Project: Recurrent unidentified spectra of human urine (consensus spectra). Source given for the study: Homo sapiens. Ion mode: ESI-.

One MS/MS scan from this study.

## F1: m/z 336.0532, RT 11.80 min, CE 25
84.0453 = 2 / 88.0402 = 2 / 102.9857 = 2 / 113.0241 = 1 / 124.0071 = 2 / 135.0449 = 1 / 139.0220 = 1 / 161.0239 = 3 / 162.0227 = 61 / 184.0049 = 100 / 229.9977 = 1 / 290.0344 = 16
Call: Candidate ion formulas, none certain: C10H14N3O8S- (100% of fragment height).
